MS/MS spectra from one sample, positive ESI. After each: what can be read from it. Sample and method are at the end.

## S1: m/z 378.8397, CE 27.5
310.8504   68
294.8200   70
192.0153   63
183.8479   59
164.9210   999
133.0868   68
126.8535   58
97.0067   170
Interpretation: Likely inorganic or metal-containing ion. Observed at 2029 s.

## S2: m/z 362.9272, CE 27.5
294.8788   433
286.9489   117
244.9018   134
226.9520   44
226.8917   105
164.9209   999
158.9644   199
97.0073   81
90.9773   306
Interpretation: Likely inorganic or metal-containing ion. The spectrum may be mixed. Observed at 2032 s.

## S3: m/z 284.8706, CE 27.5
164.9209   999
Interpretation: Likely inorganic or metal-containing ion. Observed at 2030 s.

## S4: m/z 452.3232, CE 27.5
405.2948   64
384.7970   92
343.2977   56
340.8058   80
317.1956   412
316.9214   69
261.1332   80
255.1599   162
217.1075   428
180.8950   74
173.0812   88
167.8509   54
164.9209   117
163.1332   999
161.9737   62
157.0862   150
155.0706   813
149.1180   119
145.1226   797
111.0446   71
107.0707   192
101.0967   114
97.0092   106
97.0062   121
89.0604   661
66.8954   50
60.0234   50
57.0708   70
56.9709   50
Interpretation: Tentatively Bis[2-(2-butoxyethoxy)ethyl] hexandioate, CCCCOCCOCCOC(=O)CCCCC(=O)OCCOCCOCCCC (C22H42O8, [M+NH4]+). Observed at 2033 s.
Assigned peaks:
  57.0708 C4H9+
  89.0604 C4H9O2+
  101.0967 C6H13O+
  107.0707 C4H11O3+
  111.0446 C6H7O2+
  145.1226 C8H17O2+
  149.1180 C7H17O3+
  155.0706 C8H11O3+
  157.0862 C8H13O3+
  163.1332 C8H19O3+
  173.0812 C8H13O4+
  217.1075 C10H17O5+
Structure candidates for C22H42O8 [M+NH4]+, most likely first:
  Bis[2-(2-butoxyethoxy)ethyl] hexandioate, CCCCOCCOCCOC(=O)CCCCC(=O)OCCOCCOCCCC (0.69)
  something else (0.31)

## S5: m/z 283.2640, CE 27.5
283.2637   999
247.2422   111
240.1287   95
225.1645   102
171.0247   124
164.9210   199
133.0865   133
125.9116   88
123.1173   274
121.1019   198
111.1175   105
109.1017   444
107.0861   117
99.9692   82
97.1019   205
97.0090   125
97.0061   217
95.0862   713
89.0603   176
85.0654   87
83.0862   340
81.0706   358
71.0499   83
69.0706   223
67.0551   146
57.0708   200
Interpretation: C18H35O2+; most likely C18H34O2 as [M+H]+. No structure assigned. Observed at 2031 s.
Assigned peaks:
  57.0708 C4H9+
  67.0551 C5H7+
  69.0706 C5H9+
  71.0499 C4H7O+
  81.0706 C6H9+
  83.0862 C6H11+
  85.0654 C5H9O+ loss of C13H26O
  95.0862 C7H11+ loss of C11H24O2
  97.1019 C7H13+ loss of C11H22O2
  107.0861 C8H11+ loss of C10H24O2
  109.1017 C8H13+ loss of C10H22O2
  111.1175 C8H15+ loss of C10H20O2
  121.1019 C9H13+ loss of C9H22O2
  123.1173 C9H15+ loss of C9H20O2
  247.2422 C18H31+ loss of 2 H2O
  283.2637 C18H35O2+ (precursor)

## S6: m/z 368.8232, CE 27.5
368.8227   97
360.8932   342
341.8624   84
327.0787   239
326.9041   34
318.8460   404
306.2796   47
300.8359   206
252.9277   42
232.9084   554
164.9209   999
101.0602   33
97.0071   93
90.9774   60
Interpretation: Likely inorganic or metal-containing ion. The spectrum may be mixed. Observed at 2033 s.

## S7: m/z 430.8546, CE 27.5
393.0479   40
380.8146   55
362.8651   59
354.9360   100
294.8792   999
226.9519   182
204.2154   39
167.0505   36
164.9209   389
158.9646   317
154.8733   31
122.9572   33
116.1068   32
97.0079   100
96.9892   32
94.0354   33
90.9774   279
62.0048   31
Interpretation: Likely inorganic or metal-containing ion. Observed at 2031 s.

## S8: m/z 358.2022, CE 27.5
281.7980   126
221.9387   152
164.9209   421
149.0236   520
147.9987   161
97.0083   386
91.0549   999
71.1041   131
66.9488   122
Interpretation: Tentative composition C21H28NO4+. Observed at 2030 s.
Assigned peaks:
  91.0549 C7H7+
  149.0236 C8H5O3+

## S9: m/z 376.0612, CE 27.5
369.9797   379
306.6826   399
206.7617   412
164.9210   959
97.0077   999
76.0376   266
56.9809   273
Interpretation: Likely inorganic or metal-containing ion. Observed at 2028 s.

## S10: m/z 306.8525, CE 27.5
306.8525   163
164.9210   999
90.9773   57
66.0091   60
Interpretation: Likely inorganic or metal-containing ion. Observed at 2030 s.

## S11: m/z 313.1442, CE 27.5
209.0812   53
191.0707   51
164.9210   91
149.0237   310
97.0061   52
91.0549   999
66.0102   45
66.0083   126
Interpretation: Likely Benzyl butyl phthalate, CCCCOC(=O)c1ccccc1C(=O)OCc1ccccc1 or a close isomer (C19H20O4, [M+H]+). Observed at 2033 s.
Assigned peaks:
  91.0549 C7H7+
  149.0237 C8H5O3+ loss of C11H16O
  191.0707 C11H11O3+ loss of C8H10O
  209.0812 C11H13O4+ loss of C8H8
Structure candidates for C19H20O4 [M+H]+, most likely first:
  Benzyl butyl phthalate, CCCCOC(=O)c1ccccc1C(=O)OCc1ccccc1 (0.80)
  something else (0.20)

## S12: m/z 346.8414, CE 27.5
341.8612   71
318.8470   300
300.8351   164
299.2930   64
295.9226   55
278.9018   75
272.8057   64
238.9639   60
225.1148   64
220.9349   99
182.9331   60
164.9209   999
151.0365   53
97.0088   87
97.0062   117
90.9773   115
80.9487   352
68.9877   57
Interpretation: Likely inorganic or metal-containing ion. Observed at 2027 s.

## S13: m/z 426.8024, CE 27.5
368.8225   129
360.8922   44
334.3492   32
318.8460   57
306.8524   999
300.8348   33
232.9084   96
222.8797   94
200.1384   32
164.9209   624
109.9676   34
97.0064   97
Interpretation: Likely inorganic or metal-containing ion. Observed at 2032 s.

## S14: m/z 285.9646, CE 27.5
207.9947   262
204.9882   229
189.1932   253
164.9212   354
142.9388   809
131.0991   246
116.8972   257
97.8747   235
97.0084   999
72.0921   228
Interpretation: Likely inorganic or metal-containing ion. This scan alone may not settle the call. The spectrum may be mixed. Observed at 2027 s.

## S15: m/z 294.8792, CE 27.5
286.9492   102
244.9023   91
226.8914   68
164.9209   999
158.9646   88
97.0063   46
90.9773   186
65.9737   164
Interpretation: Likely inorganic or metal-containing ion. Observed at 2030 s.

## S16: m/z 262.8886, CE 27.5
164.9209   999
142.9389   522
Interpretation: Likely inorganic or metal-containing ion. Observed at 2032 s.

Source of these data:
Organism: Homo sapiens
Acquired on: Thermo Q Exactive Orbitrap
Study design: Time-resolved lipidomics of human TERT-hWA adipocyte spheroids during adipogenic differentiation, sampled at days 0, 6, 12 and 19. Lipids were separated into ACN (polar) and hexane (neutral) phases and analysed by LC-MS/MS.
Material: Adipocyte spheroids
Strain: TERT-hWA
Treatment: adipogenic differentiation cocktail
Time: day 0
Extract: hexane phase
Method: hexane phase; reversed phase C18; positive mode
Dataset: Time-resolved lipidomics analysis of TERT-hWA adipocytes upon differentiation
